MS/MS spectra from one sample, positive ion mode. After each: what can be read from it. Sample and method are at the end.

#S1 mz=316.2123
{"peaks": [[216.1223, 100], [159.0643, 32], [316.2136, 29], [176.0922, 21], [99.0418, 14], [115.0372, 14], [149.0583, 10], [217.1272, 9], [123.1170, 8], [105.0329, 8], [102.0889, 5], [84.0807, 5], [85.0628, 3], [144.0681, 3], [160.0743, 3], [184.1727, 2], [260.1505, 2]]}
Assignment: [M+H]+ of C16H29NO5; best candidate, uncertain: COC(=O)CCC(=O)OCCN1C(C)(C)CC(O)CC1(C)C. Likely class: Fatty Acyls. This scan alone may not settle the call. Observed at 86 s.
Peak formulas, by exact mass: 84.0807: C5H10N+; 105.0329: C7H5O+; 123.1170: C9H15+; 149.0583: C9H9O2+; 159.0643: C7H11O4+; 176.0922: C7H14NO4+; 216.1223: C10H18NO4+; 316.2136: precursor
Candidates for C16H29NO5 [M+H]+, with the chance of each: COC(=O)CCC(=O)OCCN1C(C)(C)CC(O)CC1(C)C (0.67); C=C(CC(=O)OC)OOCCN1C(C)(C)CC(O)CC1(C)C (0.03); something else (0.30)

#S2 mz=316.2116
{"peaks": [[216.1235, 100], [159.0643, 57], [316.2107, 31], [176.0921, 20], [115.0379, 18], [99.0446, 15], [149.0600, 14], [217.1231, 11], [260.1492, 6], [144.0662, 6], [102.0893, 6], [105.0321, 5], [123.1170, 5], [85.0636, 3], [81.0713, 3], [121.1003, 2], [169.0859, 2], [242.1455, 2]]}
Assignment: [M+H]+ of C16H29NO5; best candidate, uncertain: COC(=O)CCC(=O)OCCN1C(C)(C)CC(O)CC1(C)C. Observed at 88 s.
Peak formulas, by exact mass: 99.0446: C5H7O2+; 115.0379: C5H7O3+; 123.1170: C9H15+; 149.0600: C9H9O2+; 159.0643: C7H11O4+; 176.0921: C7H14NO4+; 216.1235: C10H18NO4+; 260.1492: C12H22NO5+; 316.2107: precursor
Candidates for C16H29NO5 [M+H]+, with the chance of each: COC(=O)CCC(=O)OCCN1C(C)(C)CC(O)CC1(C)C (0.51); C=C(CC(=O)OC)OOCCN1C(C)(C)CC(O)CC1(C)C (0.06); COC(=O)CCC(=O)OCCN1C(C)(C)CCC(O)C1(C)C (0.03); something else (0.40)

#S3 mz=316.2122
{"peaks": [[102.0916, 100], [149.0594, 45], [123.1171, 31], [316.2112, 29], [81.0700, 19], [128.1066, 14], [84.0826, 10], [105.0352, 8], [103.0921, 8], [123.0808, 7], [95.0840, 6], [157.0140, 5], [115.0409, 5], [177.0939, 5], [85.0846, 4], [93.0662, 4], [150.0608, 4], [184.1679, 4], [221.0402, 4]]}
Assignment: C16H30NO5+; most likely C16H29NO5 as [M+H]+. No structure assigned. Likely class: Fatty Acyls. Observed at 133 s.
Peak formulas, by exact mass: 81.0700: C6H9+; 102.0916: C5H12NO+; 123.1171: C9H15+; 128.1066: C7H14NO+; 149.0594: C9H9O2+; 316.2112: precursor
Candidates for C16H29NO5 [M+H]+, with the chance of each: COC(=O)CCC(=O)OCCN1C(C)(C)CC(O)CC1(C)C (0.21); COC(=O)CCC(=O)OC1CC(C)(C)N(CCO)C(C)(C)C1 (in silico) (0.06); something else (0.73)

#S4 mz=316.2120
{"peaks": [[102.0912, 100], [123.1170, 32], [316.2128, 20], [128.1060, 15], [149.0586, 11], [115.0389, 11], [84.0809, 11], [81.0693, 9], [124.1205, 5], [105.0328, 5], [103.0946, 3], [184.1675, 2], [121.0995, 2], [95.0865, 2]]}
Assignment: C16H30NO5+; most likely C16H29NO5 as [M+H]+. No structure assigned. Observed at 138 s.
Peak formulas, by exact mass: 81.0693: C6H9+; 84.0809: C5H10N+; 102.0912: C5H12NO+; 105.0328: C7H5O+; 115.0389: C5H7O3+; 123.1170: C9H15+; 128.1060: C7H14NO+; 149.0586: C9H9O2+; 316.2128: precursor
Candidates for C16H29NO5 [M+H]+, with the chance of each: COC(=O)CCC(=O)OCCN1C(C)(C)CC(O)CC1(C)C (0.11); CC1(C)CC(OC(=O)CCCC(=O)O)CC(C)(C)N1CCO (in silico) (0.03); COC(=O)CCC(=O)OC1CC(C)(C)N(CCO)C(C)(C)C1 (in silico) (0.03); something else (0.83)

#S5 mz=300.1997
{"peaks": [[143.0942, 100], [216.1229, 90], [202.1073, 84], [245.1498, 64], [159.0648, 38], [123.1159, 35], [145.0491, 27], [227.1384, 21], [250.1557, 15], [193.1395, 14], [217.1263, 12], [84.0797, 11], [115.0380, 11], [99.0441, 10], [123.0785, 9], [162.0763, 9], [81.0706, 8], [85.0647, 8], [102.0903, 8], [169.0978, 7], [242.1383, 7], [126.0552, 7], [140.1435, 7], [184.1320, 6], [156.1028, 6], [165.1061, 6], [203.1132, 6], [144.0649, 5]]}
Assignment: Low-mass fragments fit 140.1435 C9H18N+, 126.0552 C6H8NO2+, 123.1159 C9H15+, 99.0441 C5H7O2+, 85.0647 C5H9O+, 84.0797 C5H10N+. Observed at 153 s.

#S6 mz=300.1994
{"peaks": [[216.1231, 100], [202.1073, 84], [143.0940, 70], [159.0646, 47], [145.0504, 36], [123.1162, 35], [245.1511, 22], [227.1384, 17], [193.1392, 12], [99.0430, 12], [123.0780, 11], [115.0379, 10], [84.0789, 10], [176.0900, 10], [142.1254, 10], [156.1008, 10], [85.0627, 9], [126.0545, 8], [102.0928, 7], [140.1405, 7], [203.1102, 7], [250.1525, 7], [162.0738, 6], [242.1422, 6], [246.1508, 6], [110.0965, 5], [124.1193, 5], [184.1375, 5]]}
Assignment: Low-mass fragments fit 123.1162 C9H15+, 110.0965 C7H12N+. Observed at 155 s.

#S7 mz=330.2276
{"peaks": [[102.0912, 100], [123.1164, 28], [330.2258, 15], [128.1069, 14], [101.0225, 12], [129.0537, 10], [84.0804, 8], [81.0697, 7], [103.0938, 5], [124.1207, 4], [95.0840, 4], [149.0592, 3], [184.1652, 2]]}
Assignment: C17H32NO5+; most likely C17H31NO5 as [M+H]+. No structure assigned. Observed at 163 s.
Peak formulas, by exact mass: 81.0697: C6H9+; 84.0804: C5H10N+; 101.0225: C4H5O3+; 102.0912: C5H12NO+; 123.1164: C9H15+; 128.1069: C7H14NO+; 129.0537: C6H9O3+; 330.2258: precursor
Candidates for C17H31NO5 [M+H]+, with the chance of each: CCOC(=O)CCC(=O)OC1CC(C)(C)N(CCO)C(C)(C)C1 (in silico) (0.20); CCOC(=O)CCC(=O)OC(C)N1C(C)(C)CC(O)CC1(C)C (0.03); something else (0.77)

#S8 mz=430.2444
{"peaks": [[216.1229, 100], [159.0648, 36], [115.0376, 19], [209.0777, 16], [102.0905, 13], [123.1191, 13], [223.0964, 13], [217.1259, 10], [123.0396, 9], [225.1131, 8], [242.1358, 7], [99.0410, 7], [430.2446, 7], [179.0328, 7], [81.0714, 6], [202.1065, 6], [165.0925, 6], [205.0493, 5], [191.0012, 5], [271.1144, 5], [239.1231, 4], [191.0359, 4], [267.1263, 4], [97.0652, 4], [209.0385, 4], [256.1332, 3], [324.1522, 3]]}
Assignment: C21H36NO8+; most likely C21H35NO8 as [M+H]+. No structure assigned. This scan alone may not settle the call. Observed at 180 s.
Peak formulas, by exact mass: 102.0905: C5H12NO+; 115.0376: C5H7O3+; 159.0648: C7H11O4+; 179.0328: C9H7O4+; 202.1065: C9H16NO4+; 205.0493: C11H9O4+; 216.1229: C10H18NO4+; 223.0964: C12H15O4+; 430.2446: precursor
Candidates for C21H35NO8 [M+H]+, with the chance of each: CCOC(=O)CCC(=O)OCCN1C(C)(C)CC(OC(=O)CCC(=O)O)CC1(C)C (in silico) (0.17); something else (0.83)

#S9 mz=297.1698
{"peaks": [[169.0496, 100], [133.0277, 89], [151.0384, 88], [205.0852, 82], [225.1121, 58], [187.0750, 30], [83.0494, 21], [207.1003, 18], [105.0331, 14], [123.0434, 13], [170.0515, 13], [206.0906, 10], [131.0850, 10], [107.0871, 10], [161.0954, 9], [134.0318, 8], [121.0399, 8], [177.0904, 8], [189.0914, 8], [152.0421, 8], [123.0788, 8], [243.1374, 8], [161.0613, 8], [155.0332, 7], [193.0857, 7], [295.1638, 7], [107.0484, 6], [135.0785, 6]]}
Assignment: Best ion formula, uncertain: C16H25O5+. This ion alone may not settle the call. Observed at 183 s.
Peak formulas, by exact mass: 83.0494: C5H7O+; 105.0331: C7H5O+; 107.0484: C7H7O+; 131.0850: C10H11+; 133.0277: C8H5O2+; 151.0384: C8H7O3+; 155.0332: C7H7O4+; 161.0954: C11H13O+; 169.0496: C8H9O4+; 177.0904: C11H13O2+; 193.0857: C11H13O3+; 207.1003: C12H15O3+; 225.1121: C12H17O4+; 243.1374: C16H19O2+

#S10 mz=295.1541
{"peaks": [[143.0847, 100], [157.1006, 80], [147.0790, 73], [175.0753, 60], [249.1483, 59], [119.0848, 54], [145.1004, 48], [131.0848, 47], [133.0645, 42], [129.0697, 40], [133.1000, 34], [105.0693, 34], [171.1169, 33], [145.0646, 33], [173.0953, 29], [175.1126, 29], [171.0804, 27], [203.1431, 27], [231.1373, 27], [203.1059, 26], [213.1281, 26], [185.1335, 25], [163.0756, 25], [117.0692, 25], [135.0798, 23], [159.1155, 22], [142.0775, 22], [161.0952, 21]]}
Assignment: C16H23O5+; most likely C16H22O5 as [M+H]+. No structure assigned. Observed at 193 s.
Peak formulas, by exact mass: 105.0693: C8H9+; 117.0692: C9H9+; 119.0848: C9H11+; 129.0697: C10H9+; 131.0848: C10H11+; 133.0645: C9H9O+; 133.1000: C10H13+; 135.0798: C9H11O+; 142.0775: C11H10+•; 143.0847: C11H11+; 145.0646: C10H9O+; 145.1004: C11H13+; 147.0790: C10H11O+; 157.1006: C12H13+; 159.1155: C12H15+; 161.0952: C11H13O+; 163.0756: C10H11O2+; 171.1169: C13H15+; 173.0953: C12H13O+; 175.0753: C11H11O2+; 203.1059: C13H15O2+; 203.1431: C14H19O+; 231.1373: C15H19O2+; 249.1483: C15H21O3+

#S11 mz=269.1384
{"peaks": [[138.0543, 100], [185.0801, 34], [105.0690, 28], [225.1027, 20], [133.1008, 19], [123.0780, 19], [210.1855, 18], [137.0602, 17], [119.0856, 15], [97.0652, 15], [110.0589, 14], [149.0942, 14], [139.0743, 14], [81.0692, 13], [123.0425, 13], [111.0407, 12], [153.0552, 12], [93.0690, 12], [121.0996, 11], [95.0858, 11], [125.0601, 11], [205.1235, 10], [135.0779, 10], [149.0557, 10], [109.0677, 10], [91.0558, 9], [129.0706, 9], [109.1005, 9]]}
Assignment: Best ion formula, uncertain: C14H21O5+. Some main peaks are unassigned, so the spectrum may be mixed. Observed at 199 s.

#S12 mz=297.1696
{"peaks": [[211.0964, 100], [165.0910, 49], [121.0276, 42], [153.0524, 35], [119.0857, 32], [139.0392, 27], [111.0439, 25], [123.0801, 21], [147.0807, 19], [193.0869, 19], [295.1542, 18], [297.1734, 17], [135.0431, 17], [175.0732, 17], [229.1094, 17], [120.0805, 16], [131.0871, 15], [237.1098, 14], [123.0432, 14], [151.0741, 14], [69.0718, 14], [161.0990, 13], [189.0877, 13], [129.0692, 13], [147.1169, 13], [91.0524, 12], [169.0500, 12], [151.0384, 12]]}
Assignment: Formula candidates: C16H25O5+ (65% of fragment height). Top candidate: [M+H]+ of C16H24O5. Assuming C16H25O5+: fragment formulas: 211.0964 C11H15O4+, 165.0910 C10H13O2+, 151.0741 C9H11O2+, 151.0384 C8H7O3+, 147.1169 C11H15+, 147.0807 C10H11O+, 139.0392 C7H7O3+, 135.0431 C8H7O2+, 129.0692 C10H9+, 121.0276 C7H5O2+, 119.0857 C9H11+, 111.0439 C6H7O2+. Observed at 206 s.

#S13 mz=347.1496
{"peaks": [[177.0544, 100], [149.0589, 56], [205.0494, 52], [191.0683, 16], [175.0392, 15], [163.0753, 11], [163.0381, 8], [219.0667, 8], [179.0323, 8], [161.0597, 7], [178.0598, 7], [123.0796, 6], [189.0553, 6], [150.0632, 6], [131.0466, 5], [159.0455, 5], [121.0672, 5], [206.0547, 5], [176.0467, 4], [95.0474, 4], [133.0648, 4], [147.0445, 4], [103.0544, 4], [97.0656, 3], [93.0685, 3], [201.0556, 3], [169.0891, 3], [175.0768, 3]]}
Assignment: C19H23O6+; most likely C19H22O6 as [M+H]+. No structure assigned. Observed at 211 s.
Peak formulas, by exact mass: 149.0589: C9H9O2+; 161.0597: C10H9O2+; 163.0381: C9H7O3+; 163.0753: C10H11O2+; 175.0392: C10H7O3+; 177.0544: C10H9O3+; 179.0323: C9H7O4+; 205.0494: C11H9O4+

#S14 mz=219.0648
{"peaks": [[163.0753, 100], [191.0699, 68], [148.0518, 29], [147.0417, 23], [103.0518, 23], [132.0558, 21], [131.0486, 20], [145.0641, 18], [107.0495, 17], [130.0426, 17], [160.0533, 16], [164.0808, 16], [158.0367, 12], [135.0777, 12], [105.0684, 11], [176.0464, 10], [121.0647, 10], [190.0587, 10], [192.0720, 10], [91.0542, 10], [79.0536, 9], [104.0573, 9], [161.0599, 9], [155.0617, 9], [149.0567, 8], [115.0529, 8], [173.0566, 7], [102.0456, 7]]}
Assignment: C12H11O4+; most likely C12H10O4 as [M+H]+. No structure assigned. Observed at 223 s.
Peak formulas, by exact mass: 79.0536: C6H7+; 91.0542: C7H7+; 107.0495: C7H7O+; 115.0529: C9H7+; 121.0647: C8H9O+; 131.0486: C9H7O+; 132.0558: C9H8O+•; 145.0641: C10H9O+; 148.0518: C9H8O2+•; 161.0599: C10H9O2+; 163.0753: C10H11O2+; 176.0464: C10H8O3+•; 191.0699: C11H11O3+

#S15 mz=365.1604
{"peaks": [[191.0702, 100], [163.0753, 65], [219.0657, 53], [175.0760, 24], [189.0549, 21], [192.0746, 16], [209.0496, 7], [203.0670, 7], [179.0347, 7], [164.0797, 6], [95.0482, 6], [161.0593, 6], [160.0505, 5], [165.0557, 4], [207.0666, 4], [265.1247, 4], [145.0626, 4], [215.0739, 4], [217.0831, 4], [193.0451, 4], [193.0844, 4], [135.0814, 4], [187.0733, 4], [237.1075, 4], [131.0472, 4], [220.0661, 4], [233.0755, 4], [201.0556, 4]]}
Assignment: Best ion formula, uncertain: C19H25O7+. This ion alone may not settle the call. Observed at 225 s.
Peak formulas, by exact mass: 95.0482: C6H7O+; 161.0593: C10H9O2+; 163.0753: C10H11O2+; 189.0549: C11H9O3+; 191.0702: C11H11O3+

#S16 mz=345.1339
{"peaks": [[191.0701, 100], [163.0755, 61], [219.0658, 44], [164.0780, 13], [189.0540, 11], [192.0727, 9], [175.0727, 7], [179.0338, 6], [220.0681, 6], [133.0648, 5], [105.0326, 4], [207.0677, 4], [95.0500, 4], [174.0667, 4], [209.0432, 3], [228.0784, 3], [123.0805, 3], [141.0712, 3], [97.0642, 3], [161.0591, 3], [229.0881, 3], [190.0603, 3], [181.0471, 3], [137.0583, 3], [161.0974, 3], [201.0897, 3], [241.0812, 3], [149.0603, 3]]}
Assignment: Ion formula C19H21O6+; adduct and structure open. Observed at 226 s.
Peak formulas, by exact mass: 105.0326: C7H5O+; 133.0648: C9H9O+; 163.0755: C10H11O2+; 179.0338: C9H7O4+; 189.0540: C11H9O3+; 191.0701: C11H11O3+
Candidates, with the chance of each: Cochliomycin D, COc1cc(O)c2c(c1)C=CCC(O)C(O)C(=O)C=CCC(C)OC2=O as [M+H-H2O]+ (0.30); COc1cc(O)c2c(c1)C=CCC(O)C(O)C(=O)C=CC(C)COC2=O as [M+H-H2O]+ (0.04); COc1cc(O)c2c(c1)C=CCC1OC1C(=O)C=CCC(C)OC2=O as [M+H]+ (in silico) (0.03); something else (0.63)

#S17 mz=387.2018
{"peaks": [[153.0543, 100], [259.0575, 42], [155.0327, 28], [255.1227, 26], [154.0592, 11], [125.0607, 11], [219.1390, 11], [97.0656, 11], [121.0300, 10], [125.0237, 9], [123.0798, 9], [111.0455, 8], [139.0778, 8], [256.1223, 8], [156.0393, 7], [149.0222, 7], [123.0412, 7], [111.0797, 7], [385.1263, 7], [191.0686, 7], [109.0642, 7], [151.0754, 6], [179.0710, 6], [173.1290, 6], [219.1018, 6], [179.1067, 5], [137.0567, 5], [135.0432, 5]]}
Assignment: Low-mass fragments fit 153.0543 C8H9O3+, 151.0754 C9H11O2+, 125.0237 C6H5O3+. Observed at 227 s.

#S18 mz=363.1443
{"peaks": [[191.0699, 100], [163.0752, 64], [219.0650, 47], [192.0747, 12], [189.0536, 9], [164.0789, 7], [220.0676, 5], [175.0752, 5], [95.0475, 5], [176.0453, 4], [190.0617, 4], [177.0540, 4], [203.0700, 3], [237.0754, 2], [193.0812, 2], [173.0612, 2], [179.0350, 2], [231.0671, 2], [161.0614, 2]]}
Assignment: [M+H]+ of C19H22O7; a weak lead is Cochliomycin D, COc1cc(O)c2c(c1)C=CCC(O)C(O)C(=O)C=CCC(C)OC2=O or something close to it. Observed at 227 s.
Peak formulas, by exact mass: 163.0752: C10H11O2+; 175.0752: C11H11O2+; 189.0536: C11H9O3+; 191.0699: C11H11O3+; 219.0650: C12H11O4+
Candidates for C19H22O7 [M+H]+, with the chance of each: Cochliomycin D, COc1cc(O)c2c(c1)C=CCC(O)C(O)C(=O)C=CCC(C)OC2=O (0.41); COc1cc(O)c2c(c1)C=CCC1OC(CC(=O)C1O)CC(C)OC2=O (0.04); COc1cc(O)c2c(c1)C=CCC(O)C(O)C(=O)C=CC(C)COC2=O (0.03); something else (0.52)

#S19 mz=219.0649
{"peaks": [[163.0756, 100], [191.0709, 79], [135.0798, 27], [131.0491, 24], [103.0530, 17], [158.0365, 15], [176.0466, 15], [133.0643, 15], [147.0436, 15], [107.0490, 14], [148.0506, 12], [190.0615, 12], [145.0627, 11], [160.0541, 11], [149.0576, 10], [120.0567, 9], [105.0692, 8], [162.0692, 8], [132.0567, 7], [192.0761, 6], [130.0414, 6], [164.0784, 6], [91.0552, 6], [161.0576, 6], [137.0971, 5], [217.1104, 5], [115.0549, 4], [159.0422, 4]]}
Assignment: C12H11O4+; most likely C12H10O4 as [M+H]+. No structure assigned. Observed at 231 s.
Peak formulas, by exact mass: 103.0530: C8H7+; 105.0692: C8H9+; 107.0490: C7H7O+; 131.0491: C9H7O+; 133.0643: C9H9O+; 135.0798: C9H11O+; 147.0436: C9H7O2+; 148.0506: C9H8O2+•; 158.0365: C10H6O2+•; 163.0756: C10H11O2+; 176.0466: C10H8O3+•; 190.0615: C11H10O3+•

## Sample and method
Organism or sample type: Engyodontium album
MS platform: impact HD
Preparation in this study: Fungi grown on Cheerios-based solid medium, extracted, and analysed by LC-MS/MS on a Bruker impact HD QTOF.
Sample: medium: Cheerios-based medium; material: fungal culture extract
Project: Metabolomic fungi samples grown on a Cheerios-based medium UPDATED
